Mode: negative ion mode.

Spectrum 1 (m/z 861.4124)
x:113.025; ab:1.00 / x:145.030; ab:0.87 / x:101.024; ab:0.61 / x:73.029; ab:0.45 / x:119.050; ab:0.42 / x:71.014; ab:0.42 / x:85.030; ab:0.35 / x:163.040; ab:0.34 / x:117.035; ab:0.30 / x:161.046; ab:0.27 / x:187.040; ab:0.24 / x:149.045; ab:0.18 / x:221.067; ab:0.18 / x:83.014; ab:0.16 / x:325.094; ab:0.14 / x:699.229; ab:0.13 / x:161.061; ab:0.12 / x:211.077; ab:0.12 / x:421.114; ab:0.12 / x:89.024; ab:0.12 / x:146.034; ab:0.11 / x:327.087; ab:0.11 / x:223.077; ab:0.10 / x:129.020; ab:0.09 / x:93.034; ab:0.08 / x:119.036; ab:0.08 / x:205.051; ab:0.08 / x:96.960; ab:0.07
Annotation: Best ion formula, uncertain: C41H65O19-. Collision energy 27.5.
Peak assignments: 71.014 C3H3O2- | 73.029 C3H5O2- | 83.014 C4H3O2- | 85.030 C4H5O2- | 89.024 C3H5O3- | 93.034 C6H5O- | 101.024 C4H5O3- | 113.025 C5H5O3- | 117.035 C8H5O- | 119.036 C4H7O4- | 119.050 C8H7O- | 129.020 C5H5O4- | 145.030 C9H5O2- | 149.045 C5H9O5- | 161.046 C6H9O5- | 161.061 C10H9O2- | 163.040 C9H7O3- | 187.040 C11H7O3- | 205.051 C11H9O4- | 211.077 C14H11O2- | 221.067 C8H13O7- | 223.077 C15H11O2- | 325.094 C15H17O8- | 327.087 C18H15O6- | 421.114 C20H21O10-

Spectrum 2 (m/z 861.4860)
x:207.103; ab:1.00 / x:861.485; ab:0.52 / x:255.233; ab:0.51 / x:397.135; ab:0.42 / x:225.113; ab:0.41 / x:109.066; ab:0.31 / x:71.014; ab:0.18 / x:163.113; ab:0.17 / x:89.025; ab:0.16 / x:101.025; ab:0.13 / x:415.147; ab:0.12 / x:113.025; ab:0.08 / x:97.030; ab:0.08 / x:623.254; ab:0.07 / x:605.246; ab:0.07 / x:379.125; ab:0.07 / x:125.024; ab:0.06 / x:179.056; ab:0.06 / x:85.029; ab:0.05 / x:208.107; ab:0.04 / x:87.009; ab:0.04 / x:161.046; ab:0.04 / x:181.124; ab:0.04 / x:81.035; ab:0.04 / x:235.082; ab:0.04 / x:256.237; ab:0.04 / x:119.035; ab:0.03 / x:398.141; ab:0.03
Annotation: C43H73O17-; most likely C43H74O17 as [M-H]-. No structure assigned. Collision energy 27.5.
Peak assignments: 71.014 C3H3O2- | 85.029 C4H5O2- | 89.025 C3H5O3- | 97.030 C5H5O2- | 101.025 C4H5O3- | 109.066 C7H9O- | 113.025 C5H5O3- | 125.024 C6H5O3- | 163.113 C11H15O- | 179.056 C6H11O6- | 207.103 C12H15O3- | 225.113 C12H17O4- | 255.233 C16H31O2- | 379.125 C15H23O11- | 397.135 C15H25O12- | 415.147 C15H27O13- | 605.246 C27H41O15- | 861.485 C43H73O17- precursor

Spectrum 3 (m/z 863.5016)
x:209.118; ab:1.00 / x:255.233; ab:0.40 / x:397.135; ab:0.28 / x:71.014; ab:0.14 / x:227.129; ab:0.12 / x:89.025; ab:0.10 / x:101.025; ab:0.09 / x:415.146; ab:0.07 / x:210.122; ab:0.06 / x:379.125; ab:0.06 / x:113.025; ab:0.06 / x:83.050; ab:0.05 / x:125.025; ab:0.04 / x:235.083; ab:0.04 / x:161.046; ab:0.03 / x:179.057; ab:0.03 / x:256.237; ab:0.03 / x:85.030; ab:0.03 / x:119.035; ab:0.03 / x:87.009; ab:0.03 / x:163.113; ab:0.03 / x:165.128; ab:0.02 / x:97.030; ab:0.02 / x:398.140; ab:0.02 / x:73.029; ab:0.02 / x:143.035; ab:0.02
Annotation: Best ion formula, uncertain: C43H75O17-. Collision energy 27.5.
Peak assignments: 71.014 C3H3O2- | 83.050 C5H7O- | 89.025 C3H5O3- | 101.025 C4H5O3- | 113.025 C5H5O3- | 125.025 C6H5O3- | 209.118 C12H17O3- | 227.129 C12H19O4- | 255.233 C16H31O2- | 379.125 C15H23O11- | 397.135 C15H25O12- | 415.146 C15H27O13-

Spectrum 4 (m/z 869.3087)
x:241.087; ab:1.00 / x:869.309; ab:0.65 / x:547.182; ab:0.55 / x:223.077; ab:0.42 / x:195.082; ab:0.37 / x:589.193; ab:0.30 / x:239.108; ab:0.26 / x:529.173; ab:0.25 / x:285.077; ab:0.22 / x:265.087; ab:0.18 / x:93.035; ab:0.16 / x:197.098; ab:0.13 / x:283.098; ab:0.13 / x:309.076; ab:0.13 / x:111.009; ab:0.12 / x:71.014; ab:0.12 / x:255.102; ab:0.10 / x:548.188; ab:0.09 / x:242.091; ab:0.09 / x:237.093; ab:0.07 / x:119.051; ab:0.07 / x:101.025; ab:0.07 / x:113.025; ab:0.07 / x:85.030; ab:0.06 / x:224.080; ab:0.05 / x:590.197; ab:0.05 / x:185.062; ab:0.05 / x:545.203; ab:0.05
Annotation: Small ions: 113.025 C5H5O3-, 111.009 C5H3O3-, 101.025 C4H5O3-, 93.035 C6H5O-, 85.030 C4H5O2-, 71.014 C3H3O2-. Collision energy 27.5.

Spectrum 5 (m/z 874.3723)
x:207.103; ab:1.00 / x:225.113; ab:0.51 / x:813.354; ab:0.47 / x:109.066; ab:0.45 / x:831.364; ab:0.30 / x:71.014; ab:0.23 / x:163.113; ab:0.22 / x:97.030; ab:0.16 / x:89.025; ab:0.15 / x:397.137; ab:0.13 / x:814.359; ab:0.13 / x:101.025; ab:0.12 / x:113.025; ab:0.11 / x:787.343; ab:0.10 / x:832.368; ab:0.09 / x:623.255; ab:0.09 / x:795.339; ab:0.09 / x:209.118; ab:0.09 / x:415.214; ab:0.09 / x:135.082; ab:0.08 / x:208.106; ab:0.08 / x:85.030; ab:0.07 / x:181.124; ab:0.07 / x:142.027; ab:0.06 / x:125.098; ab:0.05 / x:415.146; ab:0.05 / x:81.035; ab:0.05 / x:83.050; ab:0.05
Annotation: Small ions: 163.113 C11H15O-, 135.082 C9H11O-, 125.098 C8H13O-, 113.025 C5H5O3-, 109.066 C7H9O-, 101.025 C4H5O3-, 97.030 C5H5O2-, 89.025 C3H5O3-, 85.030 C4H5O2-, 83.050 C5H7O-, 81.035 C5H5O-, 71.014 C3H3O2-. Collision energy 27.5.

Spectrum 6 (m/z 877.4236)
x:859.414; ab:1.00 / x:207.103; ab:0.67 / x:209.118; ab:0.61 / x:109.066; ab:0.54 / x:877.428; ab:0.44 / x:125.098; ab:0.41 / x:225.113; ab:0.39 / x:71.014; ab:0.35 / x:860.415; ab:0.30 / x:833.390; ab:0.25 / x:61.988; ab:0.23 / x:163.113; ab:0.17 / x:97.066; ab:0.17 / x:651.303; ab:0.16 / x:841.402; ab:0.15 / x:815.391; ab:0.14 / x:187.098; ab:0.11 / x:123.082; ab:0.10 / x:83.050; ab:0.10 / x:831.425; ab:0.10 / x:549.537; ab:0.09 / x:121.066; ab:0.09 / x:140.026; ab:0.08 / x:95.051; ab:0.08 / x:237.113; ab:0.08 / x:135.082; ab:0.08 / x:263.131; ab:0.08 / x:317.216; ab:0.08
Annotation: Losses from the precursor: H2O to 859.414. Small ions: 163.113 C11H15O-, 135.082 C9H11O-, 125.098 C8H13O-, 123.082 C8H11O-, 121.066 C8H9O-, 109.066 C7H9O-, 97.066 C6H9O-, 95.051 C6H7O-, 83.050 C5H7O-, 71.014 C3H3O2-. Collision energy 27.5.

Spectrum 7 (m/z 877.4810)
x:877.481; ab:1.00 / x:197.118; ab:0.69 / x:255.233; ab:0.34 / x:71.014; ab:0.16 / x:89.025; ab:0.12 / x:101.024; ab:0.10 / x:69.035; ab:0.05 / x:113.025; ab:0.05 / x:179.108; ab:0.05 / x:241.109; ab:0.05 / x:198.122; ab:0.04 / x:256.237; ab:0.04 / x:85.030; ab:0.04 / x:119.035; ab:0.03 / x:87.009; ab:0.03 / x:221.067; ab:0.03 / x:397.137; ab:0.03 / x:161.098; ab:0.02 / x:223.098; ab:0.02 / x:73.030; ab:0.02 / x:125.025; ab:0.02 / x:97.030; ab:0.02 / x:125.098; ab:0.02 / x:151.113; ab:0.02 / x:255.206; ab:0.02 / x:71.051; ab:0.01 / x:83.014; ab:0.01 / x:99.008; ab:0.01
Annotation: Best ion formula, uncertain: C43H73O18-. Collision energy 27.5.
Peak assignments: 69.035 C4H5O- | 71.014 C3H3O2- | 85.030 C4H5O2- | 89.025 C3H5O3- | 101.024 C4H5O3- | 113.025 C5H5O3- | 119.035 C4H7O4- | 179.108 C11H15O2- | 197.118 C11H17O3- | 241.109 C12H17O5- | 255.233 C16H31O2- | 877.481 C43H73O18- precursor

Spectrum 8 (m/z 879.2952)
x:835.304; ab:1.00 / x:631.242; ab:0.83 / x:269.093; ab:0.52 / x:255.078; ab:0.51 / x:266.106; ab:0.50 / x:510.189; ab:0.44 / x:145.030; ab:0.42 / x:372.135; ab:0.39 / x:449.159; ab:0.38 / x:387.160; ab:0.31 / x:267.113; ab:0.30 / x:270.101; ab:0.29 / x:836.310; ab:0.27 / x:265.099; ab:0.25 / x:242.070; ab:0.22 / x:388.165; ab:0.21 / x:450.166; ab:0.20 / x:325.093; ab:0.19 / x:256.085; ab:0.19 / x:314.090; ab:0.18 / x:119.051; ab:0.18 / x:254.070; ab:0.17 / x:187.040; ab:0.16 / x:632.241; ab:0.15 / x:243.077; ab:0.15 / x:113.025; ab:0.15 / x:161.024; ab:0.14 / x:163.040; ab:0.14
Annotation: Small ions: 113.025 C5H5O3-. Collision energy 27.5.

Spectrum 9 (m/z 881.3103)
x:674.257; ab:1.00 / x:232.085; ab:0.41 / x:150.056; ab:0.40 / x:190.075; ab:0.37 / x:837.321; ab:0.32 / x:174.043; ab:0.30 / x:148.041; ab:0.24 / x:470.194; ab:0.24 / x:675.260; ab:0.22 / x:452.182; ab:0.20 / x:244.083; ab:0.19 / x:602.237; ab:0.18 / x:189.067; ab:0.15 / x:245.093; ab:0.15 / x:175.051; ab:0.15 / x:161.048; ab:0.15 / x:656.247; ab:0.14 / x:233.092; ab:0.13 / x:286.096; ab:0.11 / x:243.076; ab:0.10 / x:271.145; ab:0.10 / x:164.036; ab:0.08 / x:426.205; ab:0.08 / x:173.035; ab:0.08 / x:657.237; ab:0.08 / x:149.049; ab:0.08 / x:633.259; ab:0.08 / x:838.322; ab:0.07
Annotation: Losses from the precursor: CO2 to 837.321. Collision energy 27.5.

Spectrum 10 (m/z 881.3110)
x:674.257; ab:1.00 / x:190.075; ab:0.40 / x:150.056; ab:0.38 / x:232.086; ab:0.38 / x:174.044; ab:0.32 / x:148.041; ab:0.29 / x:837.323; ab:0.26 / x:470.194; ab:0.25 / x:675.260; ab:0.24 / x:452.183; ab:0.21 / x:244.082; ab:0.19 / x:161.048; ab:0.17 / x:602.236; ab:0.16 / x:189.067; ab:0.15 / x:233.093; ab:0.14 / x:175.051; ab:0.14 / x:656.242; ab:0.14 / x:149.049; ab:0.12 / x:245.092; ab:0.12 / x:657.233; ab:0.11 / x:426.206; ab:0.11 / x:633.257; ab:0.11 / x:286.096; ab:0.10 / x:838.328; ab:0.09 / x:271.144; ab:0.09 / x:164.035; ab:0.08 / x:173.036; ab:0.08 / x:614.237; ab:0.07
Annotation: Losses from the precursor: CO2 to 837.323. Collision energy 27.5.

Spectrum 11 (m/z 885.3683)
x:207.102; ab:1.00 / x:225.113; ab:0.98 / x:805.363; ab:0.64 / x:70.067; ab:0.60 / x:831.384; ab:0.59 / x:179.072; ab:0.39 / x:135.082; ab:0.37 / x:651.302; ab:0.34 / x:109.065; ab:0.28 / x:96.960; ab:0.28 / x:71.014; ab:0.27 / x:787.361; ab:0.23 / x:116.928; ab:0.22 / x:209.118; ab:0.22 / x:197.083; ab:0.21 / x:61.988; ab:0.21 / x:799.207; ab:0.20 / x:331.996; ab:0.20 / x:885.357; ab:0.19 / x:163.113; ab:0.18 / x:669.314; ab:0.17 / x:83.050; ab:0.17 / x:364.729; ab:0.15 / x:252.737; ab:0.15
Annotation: Small ions: 163.113 C11H15O-, 135.082 C9H11O-, 83.050 C5H7O-, 71.014 C3H3O2-. Collision energy 27.5.

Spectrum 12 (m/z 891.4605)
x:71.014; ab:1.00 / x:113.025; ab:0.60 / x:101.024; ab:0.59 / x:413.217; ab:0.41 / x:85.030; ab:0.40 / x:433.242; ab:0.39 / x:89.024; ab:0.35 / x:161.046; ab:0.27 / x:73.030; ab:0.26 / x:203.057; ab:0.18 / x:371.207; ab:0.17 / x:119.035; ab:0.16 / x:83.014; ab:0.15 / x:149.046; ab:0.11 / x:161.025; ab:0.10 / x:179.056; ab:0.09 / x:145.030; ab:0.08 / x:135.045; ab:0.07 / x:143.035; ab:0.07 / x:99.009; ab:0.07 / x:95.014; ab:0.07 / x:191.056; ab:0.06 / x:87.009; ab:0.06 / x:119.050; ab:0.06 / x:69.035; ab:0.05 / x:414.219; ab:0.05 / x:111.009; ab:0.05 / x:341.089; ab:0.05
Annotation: Best ion formula, uncertain: C43H71O19-. Collision energy 27.5.
Peak assignments: 69.035 C4H5O- | 71.014 C3H3O2- | 73.030 C3H5O2- | 83.014 C4H3O2- | 85.030 C4H5O2- | 87.009 C3H3O3- | 89.024 C3H5O3- | 95.014 C5H3O2- | 99.009 C4H3O3- | 101.024 C4H5O3- | 111.009 C5H3O3- | 113.025 C5H5O3- | 119.035 C4H7O4- | 119.050 C8H7O- | 135.045 C8H7O2- | 143.035 C6H7O4- | 145.030 C9H5O2- | 149.046 C5H9O5- | 161.025 C9H5O3- | 161.046 C6H9O5- | 179.056 C6H11O6- | 191.056 C7H11O6- | 203.057 C8H11O6- | 341.089 C15H17O9- | 371.207 C19H31O7-

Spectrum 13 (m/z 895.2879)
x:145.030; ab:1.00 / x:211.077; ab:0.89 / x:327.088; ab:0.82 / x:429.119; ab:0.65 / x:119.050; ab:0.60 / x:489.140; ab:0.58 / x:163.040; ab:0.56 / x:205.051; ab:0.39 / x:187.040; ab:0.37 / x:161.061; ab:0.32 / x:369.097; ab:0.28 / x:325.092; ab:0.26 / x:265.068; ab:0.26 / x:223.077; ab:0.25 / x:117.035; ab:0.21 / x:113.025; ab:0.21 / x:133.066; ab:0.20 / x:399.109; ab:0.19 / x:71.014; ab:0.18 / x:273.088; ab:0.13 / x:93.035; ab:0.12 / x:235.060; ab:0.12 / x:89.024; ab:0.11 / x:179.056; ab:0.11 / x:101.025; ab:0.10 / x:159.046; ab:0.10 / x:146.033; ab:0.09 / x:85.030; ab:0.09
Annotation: Best ion formula, uncertain: C41H51O22-. Collision energy 27.5.
Peak assignments: 71.014 C3H3O2- | 85.030 C4H5O2- | 89.024 C3H5O3- | 93.035 C6H5O- | 101.025 C4H5O3- | 113.025 C5H5O3- | 117.035 C8H5O- | 119.050 C8H7O- | 133.066 C9H9O- | 145.030 C9H5O2- | 159.046 C10H7O2- | 161.061 C10H9O2- | 163.040 C9H7O3- | 179.056 C6H11O6- | 187.040 C11H7O3- | 205.051 C11H9O4- | 211.077 C14H11O2- | 223.077 C15H11O2- | 327.088 C18H15O6- | 399.109 C21H19O8- | 429.119 C22H21O9- | 489.140 C24H25O11-

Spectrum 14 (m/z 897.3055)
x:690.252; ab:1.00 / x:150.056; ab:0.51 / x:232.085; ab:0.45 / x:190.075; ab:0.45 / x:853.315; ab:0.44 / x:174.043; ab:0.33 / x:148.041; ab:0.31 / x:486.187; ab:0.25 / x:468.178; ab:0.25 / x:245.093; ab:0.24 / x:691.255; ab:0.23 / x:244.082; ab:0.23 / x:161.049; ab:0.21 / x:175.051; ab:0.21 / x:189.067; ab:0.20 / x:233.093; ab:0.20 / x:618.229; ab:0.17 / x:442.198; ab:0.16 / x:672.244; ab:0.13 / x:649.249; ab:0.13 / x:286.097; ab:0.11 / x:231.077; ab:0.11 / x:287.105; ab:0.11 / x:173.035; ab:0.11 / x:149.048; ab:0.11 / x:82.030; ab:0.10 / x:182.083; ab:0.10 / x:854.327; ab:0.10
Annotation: Small ions: 82.030 C4H4NO-. Collision energy 27.5.

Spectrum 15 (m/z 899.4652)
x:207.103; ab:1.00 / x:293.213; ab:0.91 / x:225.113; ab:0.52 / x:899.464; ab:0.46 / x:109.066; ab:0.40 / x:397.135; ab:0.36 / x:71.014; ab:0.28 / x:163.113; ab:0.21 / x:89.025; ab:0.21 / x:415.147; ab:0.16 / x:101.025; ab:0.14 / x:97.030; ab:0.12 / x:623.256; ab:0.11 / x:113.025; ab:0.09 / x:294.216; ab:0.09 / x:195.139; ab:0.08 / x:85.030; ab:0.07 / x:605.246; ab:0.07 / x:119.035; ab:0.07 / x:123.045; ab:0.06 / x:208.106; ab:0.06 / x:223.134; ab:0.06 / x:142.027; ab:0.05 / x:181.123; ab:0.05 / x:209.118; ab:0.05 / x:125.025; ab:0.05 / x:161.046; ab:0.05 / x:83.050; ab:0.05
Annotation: Best ion formula, uncertain: C45H71O18-. Collision energy 27.5.
Peak assignments: 71.014 C3H3O2- | 83.050 C5H7O- | 85.030 C4H5O2- | 89.025 C3H5O3- | 97.030 C5H5O2- | 101.025 C4H5O3- | 109.066 C7H9O- | 113.025 C5H5O3- | 119.035 C4H7O4- | 123.045 C7H7O2- | 125.025 C6H5O3- | 161.046 C6H9O5- | 163.113 C11H15O- | 181.123 C11H17O2- | 195.139 C12H19O2- | 207.103 C12H15O3- | 209.118 C12H17O3- | 223.134 C13H19O3- | 225.113 C12H17O4- | 293.213 C18H29O3- | 397.135 C15H25O12- | 415.147 C15H27O13- | 605.246 C27H41O15- | 623.256 C27H43O16- | 899.464 C45H71O18- precursor

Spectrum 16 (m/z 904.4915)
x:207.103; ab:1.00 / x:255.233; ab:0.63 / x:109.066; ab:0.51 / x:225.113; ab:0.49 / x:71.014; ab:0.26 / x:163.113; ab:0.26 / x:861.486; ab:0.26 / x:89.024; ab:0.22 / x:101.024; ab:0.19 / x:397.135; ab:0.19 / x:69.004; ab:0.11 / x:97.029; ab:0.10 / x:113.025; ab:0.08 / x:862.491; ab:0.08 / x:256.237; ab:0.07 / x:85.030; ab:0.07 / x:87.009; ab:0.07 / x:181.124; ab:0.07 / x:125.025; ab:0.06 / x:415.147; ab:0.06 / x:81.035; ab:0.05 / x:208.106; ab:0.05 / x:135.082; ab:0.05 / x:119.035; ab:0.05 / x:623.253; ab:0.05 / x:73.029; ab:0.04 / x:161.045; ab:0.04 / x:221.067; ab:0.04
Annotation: Losses from the precursor: HNCO to 861.486. Small ions: 163.113 C11H15O-, 135.082 C9H11O-, 125.025 C6H5O3-, 113.025 C5H5O3-, 109.066 C7H9O-, 101.024 C4H5O3-, 97.029 C5H5O2-, 89.024 C3H5O3-, 87.009 C3H3O3-, 85.030 C4H5O2-, 81.035 C5H5O-, 71.014 C3H3O2-. Collision energy 27.5.

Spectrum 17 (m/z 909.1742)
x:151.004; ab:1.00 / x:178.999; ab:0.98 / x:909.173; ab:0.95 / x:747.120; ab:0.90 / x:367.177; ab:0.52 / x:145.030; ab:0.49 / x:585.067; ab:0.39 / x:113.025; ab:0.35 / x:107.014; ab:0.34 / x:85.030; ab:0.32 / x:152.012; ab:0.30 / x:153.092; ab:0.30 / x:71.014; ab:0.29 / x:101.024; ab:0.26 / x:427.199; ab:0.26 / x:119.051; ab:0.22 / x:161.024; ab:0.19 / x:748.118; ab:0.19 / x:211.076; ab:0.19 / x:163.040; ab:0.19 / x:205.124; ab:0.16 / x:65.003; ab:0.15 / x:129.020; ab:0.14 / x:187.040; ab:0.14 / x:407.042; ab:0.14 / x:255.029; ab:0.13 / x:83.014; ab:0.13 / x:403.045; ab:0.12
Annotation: Best ion formula, uncertain: C42H37O23-. Collision energy 27.5.
Structure candidates for C42H38O23 [M-H]-, most likely first: O=c1c(OC2OC(CO)C(O)C(O)C2O)c(-c2ccc(O)c(Oc3cc(-c4oc5cc(O)cc(O)c5c(=O)c4OC4OC(CO)C(O)C(O)C4O)ccc3O)c2)oc2cc(O)cc(O)c12, p=20% | something else, p=80%
Peak assignments: 65.003 C4HO- | 71.014 C3H3O2- | 83.014 C4H3O2- | 85.030 C4H5O2- | 101.024 C4H5O3- | 113.025 C5H5O3- | 119.051 C8H7O- | 129.020 C5H5O4- | 145.030 C9H5O2- | 152.012 C7H4O4-• | 153.092 C9H13O2- | 161.024 C9H5O3- | 163.040 C9H7O3- | 187.040 C11H7O3- | 205.124 C13H17O2- | 211.076 C14H11O2- | 407.042 C21H11O9- | 747.120 C36H27O18- | 909.173 C42H37O23- precursor

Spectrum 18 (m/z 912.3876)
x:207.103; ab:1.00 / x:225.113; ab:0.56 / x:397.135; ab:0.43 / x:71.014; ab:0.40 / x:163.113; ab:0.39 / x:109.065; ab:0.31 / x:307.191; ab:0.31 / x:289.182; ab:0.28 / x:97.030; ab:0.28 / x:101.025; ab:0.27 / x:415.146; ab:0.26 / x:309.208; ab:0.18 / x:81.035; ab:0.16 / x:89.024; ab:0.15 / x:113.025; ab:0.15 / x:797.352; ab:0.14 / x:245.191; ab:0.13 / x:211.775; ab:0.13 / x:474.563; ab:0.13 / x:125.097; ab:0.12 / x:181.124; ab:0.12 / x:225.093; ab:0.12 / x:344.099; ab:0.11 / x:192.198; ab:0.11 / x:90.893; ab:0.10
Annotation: Small ions: 163.113 C11H15O-, 125.097 C8H13O-, 113.025 C5H5O3-, 101.025 C4H5O3-, 97.030 C5H5O2-, 89.024 C3H5O3-, 81.035 C5H5O-, 71.014 C3H3O2-. Collision energy 27.5.

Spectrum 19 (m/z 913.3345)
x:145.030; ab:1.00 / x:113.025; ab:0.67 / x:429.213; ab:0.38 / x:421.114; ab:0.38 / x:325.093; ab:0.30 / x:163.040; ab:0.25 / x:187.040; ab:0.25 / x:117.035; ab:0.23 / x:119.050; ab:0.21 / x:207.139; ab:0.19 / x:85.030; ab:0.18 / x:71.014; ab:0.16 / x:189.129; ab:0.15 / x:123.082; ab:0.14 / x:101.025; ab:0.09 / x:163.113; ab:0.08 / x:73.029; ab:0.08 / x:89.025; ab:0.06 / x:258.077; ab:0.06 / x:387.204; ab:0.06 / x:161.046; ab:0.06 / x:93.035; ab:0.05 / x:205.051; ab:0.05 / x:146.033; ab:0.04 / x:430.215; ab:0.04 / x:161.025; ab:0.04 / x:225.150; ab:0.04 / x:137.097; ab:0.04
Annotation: C42H57O22-; most likely C41H56O20 as [M+HCOO]-. No structure assigned. Collision energy 27.5.
Peak assignments: 71.014 C3H3O2- | 73.029 C3H5O2- | 85.030 C4H5O2- | 89.025 C3H5O3- | 93.035 C6H5O- | 101.025 C4H5O3- | 113.025 C5H5O3- | 117.035 C8H5O- | 119.050 C8H7O- | 123.082 C8H11O- | 145.030 C9H5O2- | 161.025 C9H5O3- | 161.046 C6H9O5- | 163.040 C9H7O3- | 163.113 C11H15O- | 187.040 C11H7O3- | 189.129 C13H17O- | 205.051 C11H9O4- | 207.139 C13H19O2- | 225.150 C13H21O3- | 325.093 C15H17O8- | 387.204 C19H31O8- | 421.114 C20H21O10- | 429.213 C21H33O9-

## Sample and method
Species named by the depositors: Lygodium japonicum
Mass spectrometer: Q Exactive
Project: Reference metabolome of Lygodium japonicum, several tissues, redundant spectra removed
